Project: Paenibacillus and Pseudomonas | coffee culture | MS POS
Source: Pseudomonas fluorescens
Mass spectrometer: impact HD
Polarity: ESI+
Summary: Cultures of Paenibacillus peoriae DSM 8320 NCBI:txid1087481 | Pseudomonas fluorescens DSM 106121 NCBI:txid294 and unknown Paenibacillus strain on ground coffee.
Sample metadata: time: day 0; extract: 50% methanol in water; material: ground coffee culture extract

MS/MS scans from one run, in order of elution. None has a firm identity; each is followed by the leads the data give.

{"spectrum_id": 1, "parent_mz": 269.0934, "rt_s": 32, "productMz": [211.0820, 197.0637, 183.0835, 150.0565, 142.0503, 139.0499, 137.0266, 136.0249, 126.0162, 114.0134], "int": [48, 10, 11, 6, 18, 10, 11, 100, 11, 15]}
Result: Small ions: 139.0499 C6H7N2O2+. No confident formula. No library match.

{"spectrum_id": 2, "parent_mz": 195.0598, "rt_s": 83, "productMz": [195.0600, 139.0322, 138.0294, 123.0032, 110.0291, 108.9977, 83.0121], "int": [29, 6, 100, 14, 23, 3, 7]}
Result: No confident formula. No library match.

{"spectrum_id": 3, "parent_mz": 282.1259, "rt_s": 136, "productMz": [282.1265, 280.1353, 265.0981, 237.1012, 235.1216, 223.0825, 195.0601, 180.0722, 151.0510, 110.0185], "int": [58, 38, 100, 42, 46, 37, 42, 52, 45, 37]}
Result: Losses from the precursor: NH3 to 265.0981. No confident formula. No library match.

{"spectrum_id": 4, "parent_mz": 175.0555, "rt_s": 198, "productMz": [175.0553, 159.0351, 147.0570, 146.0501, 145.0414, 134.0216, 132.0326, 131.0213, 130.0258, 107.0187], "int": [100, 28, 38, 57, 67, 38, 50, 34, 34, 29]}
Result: No confident formula. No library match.

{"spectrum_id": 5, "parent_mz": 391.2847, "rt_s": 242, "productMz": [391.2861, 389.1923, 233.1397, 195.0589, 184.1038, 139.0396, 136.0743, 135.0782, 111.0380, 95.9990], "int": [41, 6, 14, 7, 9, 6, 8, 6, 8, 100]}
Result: Small ions: 139.0396 C7H7O3+. No confident formula. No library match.

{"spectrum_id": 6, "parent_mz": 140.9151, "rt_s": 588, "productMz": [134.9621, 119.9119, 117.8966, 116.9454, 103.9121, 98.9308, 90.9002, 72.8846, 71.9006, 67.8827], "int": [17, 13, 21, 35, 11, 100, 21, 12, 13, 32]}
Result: Reads as inorganic or metal-containing ion.
